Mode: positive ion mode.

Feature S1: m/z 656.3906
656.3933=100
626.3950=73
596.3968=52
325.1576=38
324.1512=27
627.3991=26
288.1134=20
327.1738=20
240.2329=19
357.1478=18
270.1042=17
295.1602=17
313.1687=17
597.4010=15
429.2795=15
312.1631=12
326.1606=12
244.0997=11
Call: No formula scored well. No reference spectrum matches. Observed at 19.5 min.

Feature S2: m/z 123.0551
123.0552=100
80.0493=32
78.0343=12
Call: [M+H]+ of C6H6N2O; probably Nicotinamide, NC(=O)c1cccnc1 or a near isomer. Class: Pyridines and derivatives. Observed at 19.0 min.
Ranked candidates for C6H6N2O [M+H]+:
47% Nicotinamide, NC(=O)c1cccnc1
53% not listed
Peak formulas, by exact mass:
123.0552 = C6H7N2O+ precursor
80.0493 = C5H6N+
78.0343 = C5H4N+

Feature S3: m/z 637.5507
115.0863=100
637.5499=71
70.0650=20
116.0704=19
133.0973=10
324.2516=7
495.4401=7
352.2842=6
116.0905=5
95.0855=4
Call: C38H73N2O5+; most likely C38H72N2O5 as [M+H]+. No structure assigned. Class: Carboxylic acids and derivatives. Observed at 18.7 min.
Ranked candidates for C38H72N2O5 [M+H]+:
12% CCCCCCCCC=CCCCCCCCC(=O)OC(CCCCCCC)CCCCCCC(=O)NC(CCCN)C(=O)O
4% CCCCCCC=CCCCCCCCC(=O)OC(CCCCCCCC)CCCCCCCC(=O)NC(CCCN)C(=O)O
4% CCCCCCCCC=CCCCCCCCC(=O)OC(CCCCCCCCCCCC)CC(=O)NC(CCCN)C(=O)O (in silico)
3% CCCCCCCCC=CCCCCCCCCCC(=O)OC(CCCCCC)CCCCCC(=O)NC(CCCN)C(=O)O
77% not listed
Peak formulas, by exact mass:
637.5499 = C38H73N2O5+ precursor
495.4401 = C31H59O4+
352.2842 = C21H38NO3+
133.0973 = C5H13N2O2+
116.0704 = C5H10NO2+
115.0863 = C5H11N2O+
95.0855 = C7H11+
70.0650 = C4H8N+

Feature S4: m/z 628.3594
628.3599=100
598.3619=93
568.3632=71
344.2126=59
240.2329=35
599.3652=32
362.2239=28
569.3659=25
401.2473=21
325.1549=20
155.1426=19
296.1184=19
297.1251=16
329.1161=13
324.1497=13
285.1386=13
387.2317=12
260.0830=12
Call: Fragments with one fitting formula: 155.1426 C10H19O+. No formula scored well. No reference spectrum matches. Observed at 18.8 min.

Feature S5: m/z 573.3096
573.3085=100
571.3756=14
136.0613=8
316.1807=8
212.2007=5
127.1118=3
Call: Composition C34H47NaO4P+; not identified further. This ion alone may not settle the call. Observed at 19.3 min.

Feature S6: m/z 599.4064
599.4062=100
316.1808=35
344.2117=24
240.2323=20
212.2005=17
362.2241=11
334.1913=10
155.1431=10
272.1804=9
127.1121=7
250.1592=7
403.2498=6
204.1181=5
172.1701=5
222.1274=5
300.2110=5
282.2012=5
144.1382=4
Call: Fragments with one fitting formula: 155.1431 C10H19O+, 144.1382 C8H18NO+, 127.1121 C8H15O+. No formula scored well. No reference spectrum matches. Observed at 18.8 min.

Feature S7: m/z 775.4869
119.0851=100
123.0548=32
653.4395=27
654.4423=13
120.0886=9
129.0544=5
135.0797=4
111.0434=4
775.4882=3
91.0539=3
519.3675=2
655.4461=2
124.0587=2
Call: Fragments with one fitting formula: 123.0548 C6H7N2O+, 119.0851 C9H11+. No formula scored well. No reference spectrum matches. Observed at 19.4 min.

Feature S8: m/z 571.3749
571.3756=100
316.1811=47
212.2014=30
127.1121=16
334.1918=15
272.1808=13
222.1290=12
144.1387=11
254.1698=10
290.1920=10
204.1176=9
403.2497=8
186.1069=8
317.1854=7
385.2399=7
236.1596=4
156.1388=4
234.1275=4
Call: Fragments with one fitting formula: 144.1387 C8H18NO+, 127.1121 C8H15O+. No formula scored well. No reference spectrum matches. Observed at 18.0 min.

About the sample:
Sample origin: Burkholderia
Acquired on: impact
Preparation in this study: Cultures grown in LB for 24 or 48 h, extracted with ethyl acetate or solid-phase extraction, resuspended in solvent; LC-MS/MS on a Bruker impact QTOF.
Medium: LB
Extract: ethyl acetate
Strain: Burkholderia cenocepacia K56-2
Data set: Burkholderia trimethoprim LB
